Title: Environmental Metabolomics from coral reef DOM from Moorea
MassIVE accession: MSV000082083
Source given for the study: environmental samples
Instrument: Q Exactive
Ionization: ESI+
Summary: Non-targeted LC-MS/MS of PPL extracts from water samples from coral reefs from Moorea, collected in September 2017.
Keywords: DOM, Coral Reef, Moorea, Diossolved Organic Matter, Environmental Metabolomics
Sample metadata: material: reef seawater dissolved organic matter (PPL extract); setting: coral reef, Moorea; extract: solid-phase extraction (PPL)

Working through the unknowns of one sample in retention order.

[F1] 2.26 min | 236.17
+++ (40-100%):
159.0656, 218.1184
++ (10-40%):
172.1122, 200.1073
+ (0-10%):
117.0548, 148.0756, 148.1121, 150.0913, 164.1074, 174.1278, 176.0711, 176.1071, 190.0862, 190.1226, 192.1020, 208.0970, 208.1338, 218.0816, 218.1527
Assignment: No annotation.

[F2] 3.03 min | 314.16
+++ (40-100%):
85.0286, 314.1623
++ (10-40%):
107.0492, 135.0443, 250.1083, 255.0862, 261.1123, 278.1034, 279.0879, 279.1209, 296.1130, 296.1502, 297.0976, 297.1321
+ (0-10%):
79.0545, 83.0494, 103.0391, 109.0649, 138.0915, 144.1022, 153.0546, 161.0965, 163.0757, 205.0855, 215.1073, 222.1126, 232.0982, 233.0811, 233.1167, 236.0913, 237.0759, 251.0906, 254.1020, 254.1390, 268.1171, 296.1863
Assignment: Small ions: 153.0546 C8H9O3+, 144.1022 C7H14NO2+, 138.0915 C8H12NO+, 109.0649 C7H9O+, 107.0492 C7H7O+, 103.0391 C4H7O3+, 85.0286 C4H5O2+, 83.0494 C5H7O+, 79.0545 C6H7+.

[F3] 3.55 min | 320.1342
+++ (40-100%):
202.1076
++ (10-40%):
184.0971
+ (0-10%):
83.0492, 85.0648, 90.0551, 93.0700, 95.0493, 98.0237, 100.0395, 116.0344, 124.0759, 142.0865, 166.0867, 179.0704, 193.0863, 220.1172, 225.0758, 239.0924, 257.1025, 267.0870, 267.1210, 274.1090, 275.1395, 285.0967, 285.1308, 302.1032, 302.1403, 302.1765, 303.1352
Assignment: Small ions: 142.0865 C7H12NO2+, 124.0759 C7H10NO+.

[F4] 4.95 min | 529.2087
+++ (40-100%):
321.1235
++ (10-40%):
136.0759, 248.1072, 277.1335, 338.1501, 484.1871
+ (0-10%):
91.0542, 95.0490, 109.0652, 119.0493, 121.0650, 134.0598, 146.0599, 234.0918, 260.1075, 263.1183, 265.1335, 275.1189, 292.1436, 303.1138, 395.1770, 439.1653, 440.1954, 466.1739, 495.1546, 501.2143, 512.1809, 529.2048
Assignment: Small ions: 136.0759 C8H10NO+.

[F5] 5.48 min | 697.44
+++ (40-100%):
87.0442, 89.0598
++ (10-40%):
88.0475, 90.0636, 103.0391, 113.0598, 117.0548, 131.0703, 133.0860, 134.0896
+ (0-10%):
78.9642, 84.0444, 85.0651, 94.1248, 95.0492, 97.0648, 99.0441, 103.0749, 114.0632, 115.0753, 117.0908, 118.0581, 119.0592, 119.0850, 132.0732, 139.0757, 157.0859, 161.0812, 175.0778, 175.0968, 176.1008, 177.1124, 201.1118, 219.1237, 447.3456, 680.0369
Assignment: [M+NH4]+ of C30H62O16; a weak lead is HO-PEG15-OH, OCCOCCOCCOCCOCCOCCOCCOCCOCCOCCOCCOCCOCCOCCOCCO or something close to it. The selected precursor is its M+1 isotope peak. Estimated probability 0.68.

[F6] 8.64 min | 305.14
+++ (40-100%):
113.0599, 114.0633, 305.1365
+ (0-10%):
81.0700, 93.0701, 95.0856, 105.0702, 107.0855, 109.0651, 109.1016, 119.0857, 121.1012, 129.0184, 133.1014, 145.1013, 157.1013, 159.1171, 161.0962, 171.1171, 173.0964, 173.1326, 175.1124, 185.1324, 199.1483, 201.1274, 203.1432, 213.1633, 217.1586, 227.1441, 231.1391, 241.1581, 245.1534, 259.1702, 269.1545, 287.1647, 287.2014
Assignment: Small ions: 129.0184 C5H5O4+, 113.0599 C6H9O2+.

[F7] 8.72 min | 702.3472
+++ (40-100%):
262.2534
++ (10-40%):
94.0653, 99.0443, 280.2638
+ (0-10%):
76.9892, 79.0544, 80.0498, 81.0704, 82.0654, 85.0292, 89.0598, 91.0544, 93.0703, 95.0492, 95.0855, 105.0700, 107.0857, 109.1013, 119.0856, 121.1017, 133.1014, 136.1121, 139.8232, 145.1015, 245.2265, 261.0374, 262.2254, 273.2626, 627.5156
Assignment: Small ions: 133.1014 C10H13+, 99.0443 C5H7O2+, 94.0653 C6H8N+, 91.0544 C7H7+.

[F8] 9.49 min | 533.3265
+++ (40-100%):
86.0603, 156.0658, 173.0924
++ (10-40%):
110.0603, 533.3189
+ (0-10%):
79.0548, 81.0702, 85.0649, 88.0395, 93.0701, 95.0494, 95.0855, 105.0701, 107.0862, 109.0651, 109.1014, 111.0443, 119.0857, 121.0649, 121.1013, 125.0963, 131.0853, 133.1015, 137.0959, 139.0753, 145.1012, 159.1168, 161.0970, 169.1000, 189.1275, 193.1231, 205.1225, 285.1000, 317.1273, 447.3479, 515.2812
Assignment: Small ions: 173.0924 C7H13N2O3+, 156.0658 C7H10NO3+, 133.1015 C10H13+, 119.0857 C9H11+, 110.0603 C6H8NO+, 109.1014 C8H13+, 107.0862 C8H11+, 88.0395 C3H6NO2+, 86.0603 C4H8NO+, 81.0702 C6H9+.
